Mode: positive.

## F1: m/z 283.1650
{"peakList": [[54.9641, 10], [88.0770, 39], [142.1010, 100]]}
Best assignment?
Tentative composition C14H23N2O4+. This scan alone may not settle the call. Much of the strong signal is not assigned to this ion. Elutes at 49.0 min.

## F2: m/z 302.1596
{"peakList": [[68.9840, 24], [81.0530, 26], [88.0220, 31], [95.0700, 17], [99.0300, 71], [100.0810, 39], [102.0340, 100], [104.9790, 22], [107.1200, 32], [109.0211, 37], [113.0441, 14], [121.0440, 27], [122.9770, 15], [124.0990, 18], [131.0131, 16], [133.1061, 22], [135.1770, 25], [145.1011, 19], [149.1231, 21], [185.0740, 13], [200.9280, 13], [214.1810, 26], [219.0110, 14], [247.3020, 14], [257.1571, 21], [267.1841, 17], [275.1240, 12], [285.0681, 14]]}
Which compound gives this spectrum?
The ion is C14H24NO6+. This scan alone may not settle the call. Much of the strong signal is not assigned to this ion. Elutes at 49.0 min.

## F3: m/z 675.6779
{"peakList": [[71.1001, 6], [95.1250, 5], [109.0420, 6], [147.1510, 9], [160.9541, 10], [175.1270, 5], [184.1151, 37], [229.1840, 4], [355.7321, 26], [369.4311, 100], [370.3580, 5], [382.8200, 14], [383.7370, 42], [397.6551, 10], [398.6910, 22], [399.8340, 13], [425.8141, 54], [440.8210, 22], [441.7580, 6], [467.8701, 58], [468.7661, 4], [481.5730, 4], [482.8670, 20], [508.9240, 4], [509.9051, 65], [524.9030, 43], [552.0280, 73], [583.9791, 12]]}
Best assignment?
Likely inorganic or metal-containing ion. Elutes at 49.0 min.

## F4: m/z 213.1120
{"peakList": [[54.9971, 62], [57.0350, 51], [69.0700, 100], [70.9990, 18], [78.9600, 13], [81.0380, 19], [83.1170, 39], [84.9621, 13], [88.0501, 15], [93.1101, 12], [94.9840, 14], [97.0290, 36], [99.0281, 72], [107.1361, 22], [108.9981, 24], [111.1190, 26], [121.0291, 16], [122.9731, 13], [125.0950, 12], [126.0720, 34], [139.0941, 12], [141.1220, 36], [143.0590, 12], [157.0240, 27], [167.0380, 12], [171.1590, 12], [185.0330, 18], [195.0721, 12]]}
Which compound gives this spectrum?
Tentative composition C11H17O4+. Much of the strong signal is not assigned to this ion. Elutes at 49.0 min.

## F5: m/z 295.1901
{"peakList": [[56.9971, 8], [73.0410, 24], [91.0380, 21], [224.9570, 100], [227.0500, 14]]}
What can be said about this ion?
Likely siloxane background ion. This scan alone may not settle the call. Elutes at 49.0 min.

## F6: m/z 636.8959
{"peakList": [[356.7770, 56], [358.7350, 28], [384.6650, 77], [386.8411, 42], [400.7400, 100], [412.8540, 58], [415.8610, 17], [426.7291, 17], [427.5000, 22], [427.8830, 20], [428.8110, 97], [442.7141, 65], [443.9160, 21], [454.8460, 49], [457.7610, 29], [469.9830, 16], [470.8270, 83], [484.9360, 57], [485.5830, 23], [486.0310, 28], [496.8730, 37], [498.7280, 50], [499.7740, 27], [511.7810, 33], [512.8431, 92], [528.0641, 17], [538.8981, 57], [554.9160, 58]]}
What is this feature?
Likely inorganic or metal-containing ion. Elutes at 49.0 min.

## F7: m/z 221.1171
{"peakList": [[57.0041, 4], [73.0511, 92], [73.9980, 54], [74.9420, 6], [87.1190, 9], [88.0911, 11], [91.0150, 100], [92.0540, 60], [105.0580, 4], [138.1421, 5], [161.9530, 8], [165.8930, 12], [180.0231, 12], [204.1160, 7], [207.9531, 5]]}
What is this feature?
Tentative composition C13H17O3+. This scan alone may not settle the call. Much of the strong signal is not assigned to this ion. Elutes at 49.0 min.

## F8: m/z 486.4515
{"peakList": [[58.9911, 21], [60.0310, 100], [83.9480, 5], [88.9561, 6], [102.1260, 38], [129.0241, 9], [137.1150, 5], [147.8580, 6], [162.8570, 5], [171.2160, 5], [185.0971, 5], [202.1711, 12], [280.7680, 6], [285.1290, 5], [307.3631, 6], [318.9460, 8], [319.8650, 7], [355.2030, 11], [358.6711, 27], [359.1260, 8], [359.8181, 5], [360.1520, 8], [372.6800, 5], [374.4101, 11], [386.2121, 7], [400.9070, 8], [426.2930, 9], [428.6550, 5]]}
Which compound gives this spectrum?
Tentative composition C29H60NO4+. This scan alone may not settle the call. Much of the strong signal is not assigned to this ion. Elutes at 49.0 min.

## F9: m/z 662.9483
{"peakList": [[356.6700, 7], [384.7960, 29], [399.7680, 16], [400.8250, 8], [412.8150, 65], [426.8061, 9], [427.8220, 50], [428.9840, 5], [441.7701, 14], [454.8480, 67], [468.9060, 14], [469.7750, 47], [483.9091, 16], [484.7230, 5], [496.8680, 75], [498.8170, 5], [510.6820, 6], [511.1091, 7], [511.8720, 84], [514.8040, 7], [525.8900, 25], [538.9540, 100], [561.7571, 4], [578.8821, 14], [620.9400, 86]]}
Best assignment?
Likely inorganic or metal-containing ion. Elutes at 49.0 min.

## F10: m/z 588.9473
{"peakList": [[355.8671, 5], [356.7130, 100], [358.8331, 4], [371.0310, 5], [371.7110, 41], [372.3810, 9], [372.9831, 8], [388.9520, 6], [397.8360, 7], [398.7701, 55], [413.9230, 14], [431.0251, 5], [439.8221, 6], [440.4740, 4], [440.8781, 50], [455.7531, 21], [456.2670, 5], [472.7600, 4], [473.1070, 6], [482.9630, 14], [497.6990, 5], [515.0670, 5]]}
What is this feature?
Likely inorganic or metal-containing ion. Elutes at 49.0 min.

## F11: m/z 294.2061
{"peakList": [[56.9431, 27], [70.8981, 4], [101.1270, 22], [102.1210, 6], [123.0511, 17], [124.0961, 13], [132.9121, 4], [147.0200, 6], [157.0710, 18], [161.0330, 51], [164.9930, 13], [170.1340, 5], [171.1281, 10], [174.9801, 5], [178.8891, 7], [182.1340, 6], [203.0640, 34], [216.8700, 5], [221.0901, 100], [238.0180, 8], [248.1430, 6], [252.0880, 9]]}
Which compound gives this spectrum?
Tentative composition C17H28NO3+. Much of the strong signal is not assigned to this ion. Elutes at 49.0 min.

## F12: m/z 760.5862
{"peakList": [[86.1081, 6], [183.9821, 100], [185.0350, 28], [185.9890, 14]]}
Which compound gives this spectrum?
The ion is C42H83NO8P+. This scan alone may not settle the call. Much of the strong signal is not assigned to this ion. Elutes at 49.0 min.

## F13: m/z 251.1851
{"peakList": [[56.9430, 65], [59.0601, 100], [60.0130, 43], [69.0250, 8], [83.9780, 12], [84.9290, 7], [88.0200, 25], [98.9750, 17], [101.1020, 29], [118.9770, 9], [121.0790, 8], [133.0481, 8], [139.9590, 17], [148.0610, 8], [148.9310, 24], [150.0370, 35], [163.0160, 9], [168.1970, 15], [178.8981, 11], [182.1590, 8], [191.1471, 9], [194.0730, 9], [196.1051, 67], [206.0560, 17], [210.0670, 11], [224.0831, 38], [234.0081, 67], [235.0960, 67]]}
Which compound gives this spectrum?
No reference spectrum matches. No confident formula. Elutes at 49.0 min.

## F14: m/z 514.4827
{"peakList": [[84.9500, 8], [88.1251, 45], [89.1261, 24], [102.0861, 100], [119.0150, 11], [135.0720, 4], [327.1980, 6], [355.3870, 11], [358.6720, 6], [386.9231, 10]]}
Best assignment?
Tentative composition C31H64NO4+. This scan alone may not settle the call. Much of the strong signal is not assigned to this ion. Elutes at 49.0 min.

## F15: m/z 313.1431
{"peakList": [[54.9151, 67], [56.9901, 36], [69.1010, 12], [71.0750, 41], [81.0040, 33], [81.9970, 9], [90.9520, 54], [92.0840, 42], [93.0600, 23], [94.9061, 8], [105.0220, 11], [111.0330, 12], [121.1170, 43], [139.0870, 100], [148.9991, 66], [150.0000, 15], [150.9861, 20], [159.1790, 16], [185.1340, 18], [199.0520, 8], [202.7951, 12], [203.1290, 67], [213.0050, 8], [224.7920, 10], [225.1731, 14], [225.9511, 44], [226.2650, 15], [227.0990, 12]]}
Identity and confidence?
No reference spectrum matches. No confident formula. Elutes at 49.0 min.

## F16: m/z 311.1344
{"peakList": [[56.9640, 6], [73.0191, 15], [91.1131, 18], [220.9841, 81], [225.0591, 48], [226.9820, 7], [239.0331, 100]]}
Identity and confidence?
Likely siloxane background ion. This scan alone may not settle the call. Elutes at 49.0 min.

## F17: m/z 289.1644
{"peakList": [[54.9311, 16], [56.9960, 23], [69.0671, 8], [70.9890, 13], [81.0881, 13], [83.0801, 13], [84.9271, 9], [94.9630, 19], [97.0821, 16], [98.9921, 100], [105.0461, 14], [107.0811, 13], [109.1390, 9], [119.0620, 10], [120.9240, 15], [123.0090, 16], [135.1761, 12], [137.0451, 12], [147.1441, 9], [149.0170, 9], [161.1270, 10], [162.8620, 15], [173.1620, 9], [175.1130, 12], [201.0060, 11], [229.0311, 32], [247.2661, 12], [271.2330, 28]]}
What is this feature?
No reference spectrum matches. No confident formula. Elutes at 49.0 min.

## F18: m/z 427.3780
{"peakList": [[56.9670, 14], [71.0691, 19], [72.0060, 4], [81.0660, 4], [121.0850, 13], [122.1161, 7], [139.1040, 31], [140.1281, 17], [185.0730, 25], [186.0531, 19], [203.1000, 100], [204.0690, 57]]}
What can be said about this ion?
The ion is C26H51O4+. This scan alone may not settle the call. Much of the strong signal is not assigned to this ion. Elutes at 49.0 min.

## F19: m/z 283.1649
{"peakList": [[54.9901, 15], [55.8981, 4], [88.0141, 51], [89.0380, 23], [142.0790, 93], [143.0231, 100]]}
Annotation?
Tentative composition C14H23N2O4+. This scan alone may not settle the call. Elutes at 49.0 min.

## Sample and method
Species: Homo sapiens
Acquired on: Orbitrap Eclipse
Preparation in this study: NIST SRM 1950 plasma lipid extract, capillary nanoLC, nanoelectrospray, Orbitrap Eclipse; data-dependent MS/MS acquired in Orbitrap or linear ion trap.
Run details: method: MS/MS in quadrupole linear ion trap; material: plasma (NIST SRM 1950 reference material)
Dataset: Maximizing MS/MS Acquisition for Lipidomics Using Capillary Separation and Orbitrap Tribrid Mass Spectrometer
